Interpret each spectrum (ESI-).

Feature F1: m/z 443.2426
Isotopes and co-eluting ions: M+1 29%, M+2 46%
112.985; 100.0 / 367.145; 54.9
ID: Ion formula C26H35O6-; adduct and structure open. A better scan would help confirm this. Much of the strong signal is not assigned to this ion. tR 547 s.

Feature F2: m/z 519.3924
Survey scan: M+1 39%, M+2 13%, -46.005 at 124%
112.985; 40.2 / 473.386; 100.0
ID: Best ion formula, uncertain: C28H55O8-. tR 548 s.
Peaks:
- 473.386: C27H53O6-

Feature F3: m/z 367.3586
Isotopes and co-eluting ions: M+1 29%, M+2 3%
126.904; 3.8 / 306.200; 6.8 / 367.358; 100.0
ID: Best ion formula, uncertain: C24H47O2-. tR 549 s.

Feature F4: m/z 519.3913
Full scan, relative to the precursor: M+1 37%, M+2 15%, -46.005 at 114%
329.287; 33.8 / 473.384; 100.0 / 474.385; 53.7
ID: Ion formula C28H55O8-; adduct and structure open. A better scan would help confirm this. tR 549 s.
Peaks:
- 473.384: C27H53O6-

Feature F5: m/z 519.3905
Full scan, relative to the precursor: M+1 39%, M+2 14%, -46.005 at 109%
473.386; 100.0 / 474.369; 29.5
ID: Ion formula C28H55O8-; adduct and structure open. A better scan would help confirm this. tR 551 s.
Peaks:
- 473.386: C27H53O6-

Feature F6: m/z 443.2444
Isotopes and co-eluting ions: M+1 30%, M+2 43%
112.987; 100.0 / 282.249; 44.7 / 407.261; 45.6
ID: Ion formula C26H35O6-; adduct and structure open. A better scan would help confirm this. Much of the strong signal is not assigned to this ion. tR 551 s.

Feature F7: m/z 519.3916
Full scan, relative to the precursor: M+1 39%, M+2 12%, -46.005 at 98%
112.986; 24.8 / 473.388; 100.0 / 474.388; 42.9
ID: Ion formula C28H55O8-; adduct and structure open. A better scan would help confirm this. tR 553 s.

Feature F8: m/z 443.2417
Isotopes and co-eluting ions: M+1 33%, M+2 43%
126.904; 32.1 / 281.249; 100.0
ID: Best ion formula, uncertain: C20H40ClO8-. This ion alone may not settle the call. tR 553 s.
Peaks:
- 281.249: C18H33O2-

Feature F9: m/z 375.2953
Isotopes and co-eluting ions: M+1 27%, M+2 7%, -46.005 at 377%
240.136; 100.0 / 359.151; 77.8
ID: Best ion formula, uncertain: C21H43O3S-. This ion alone may not settle the call. Much of the strong signal is not assigned to this ion. tR 554 s.

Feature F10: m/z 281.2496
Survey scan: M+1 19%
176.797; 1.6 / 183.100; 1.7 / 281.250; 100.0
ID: Best ion formula, uncertain: C18H33O2-. A better scan would help confirm this. tR 555 s.

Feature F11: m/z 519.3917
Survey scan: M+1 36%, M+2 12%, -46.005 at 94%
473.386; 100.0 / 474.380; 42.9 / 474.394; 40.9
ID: Ion formula C28H55O8-; adduct and structure open. A better scan would help confirm this. tR 555 s.
Peaks:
- 473.386: C27H53O6-

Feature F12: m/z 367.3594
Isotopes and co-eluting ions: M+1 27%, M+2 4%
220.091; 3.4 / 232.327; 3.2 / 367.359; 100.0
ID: Best ion formula, uncertain: C24H47O2-. A better scan would help confirm this. tR 555 s.

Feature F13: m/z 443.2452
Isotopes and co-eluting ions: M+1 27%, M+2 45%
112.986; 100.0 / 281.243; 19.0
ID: Ion formula C26H35O6-; adduct and structure open. A better scan would help confirm this. Much of the strong signal is not assigned to this ion. tR 555 s.

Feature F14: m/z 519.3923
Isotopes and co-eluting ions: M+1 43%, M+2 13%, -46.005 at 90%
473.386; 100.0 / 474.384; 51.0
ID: Best ion formula, uncertain: C28H55O8-. tR 556 s.
Peaks:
- 473.386: C27H53O6-

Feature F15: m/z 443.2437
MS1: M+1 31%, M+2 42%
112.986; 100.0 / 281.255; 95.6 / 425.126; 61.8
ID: Ion formula C26H35O6-; adduct and structure open. A better scan would help confirm this. Much of the strong signal is not assigned to this ion. tR 557 s.

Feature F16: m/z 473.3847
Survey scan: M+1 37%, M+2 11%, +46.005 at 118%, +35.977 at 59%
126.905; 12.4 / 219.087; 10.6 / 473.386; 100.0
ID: Best ion formula, uncertain: C27H53O6-. This ion alone may not settle the call. tR 559 s.

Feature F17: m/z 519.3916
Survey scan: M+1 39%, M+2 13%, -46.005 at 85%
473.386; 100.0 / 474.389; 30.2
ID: Best ion formula, uncertain: C28H55O8-. tR 560 s.
Peaks:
- 473.386: C27H53O6-

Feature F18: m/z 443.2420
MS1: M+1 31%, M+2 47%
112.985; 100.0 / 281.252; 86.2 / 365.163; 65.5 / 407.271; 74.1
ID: Ion formula C26H35O6-; adduct and structure open. A better scan would help confirm this. Much of the strong signal is not assigned to this ion. tR 560 s.

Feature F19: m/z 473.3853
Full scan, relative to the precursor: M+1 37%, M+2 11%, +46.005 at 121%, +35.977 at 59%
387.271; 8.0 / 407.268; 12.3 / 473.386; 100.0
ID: Best ion formula, uncertain: C27H53O6-. This ion alone may not settle the call. tR 561 s.

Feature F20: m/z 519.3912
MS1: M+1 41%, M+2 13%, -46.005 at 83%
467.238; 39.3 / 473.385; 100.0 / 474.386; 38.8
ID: Best ion formula, uncertain: C28H55O8-. tR 561 s.
Peaks:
- 473.385: C27H53O6-

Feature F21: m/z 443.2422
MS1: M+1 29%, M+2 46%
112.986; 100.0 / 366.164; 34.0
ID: Ion formula C26H35O6-; adduct and structure open. A better scan would help confirm this. Much of the strong signal is not assigned to this ion. tR 562 s.

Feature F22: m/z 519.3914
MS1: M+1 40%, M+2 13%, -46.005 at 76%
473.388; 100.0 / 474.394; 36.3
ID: Ion formula C28H55O8-; adduct and structure open. A better scan would help confirm this. tR 563 s.

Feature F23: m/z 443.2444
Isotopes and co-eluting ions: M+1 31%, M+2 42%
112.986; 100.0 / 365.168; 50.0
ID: Ion formula C26H35O6-; adduct and structure open. A better scan would help confirm this. Much of the strong signal is not assigned to this ion. tR 563 s.

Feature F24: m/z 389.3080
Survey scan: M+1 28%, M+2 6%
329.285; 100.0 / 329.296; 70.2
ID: Ion formula C25H41O3-; adduct and structure open. A better scan would help confirm this. tR 565 s.
Peaks:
- 329.285: C23H37O-
Ranked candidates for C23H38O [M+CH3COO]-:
- 3-heptadec-7-enylphenol, CCCCCCCCCC=CCCCCCCc1cccc(O)c1 16%
- other 84%

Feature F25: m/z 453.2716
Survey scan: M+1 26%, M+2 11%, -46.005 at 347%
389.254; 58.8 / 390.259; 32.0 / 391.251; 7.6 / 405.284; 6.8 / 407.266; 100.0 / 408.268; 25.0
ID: Best ion formula, uncertain: C21H41O10-. This ion alone may not settle the call. tR 566 s.
Peaks:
- 389.254: C20H37O7-
- 407.266: C20H39O8-

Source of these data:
Mass spectrometer: Bruker timsTOF
Run type: blank
Data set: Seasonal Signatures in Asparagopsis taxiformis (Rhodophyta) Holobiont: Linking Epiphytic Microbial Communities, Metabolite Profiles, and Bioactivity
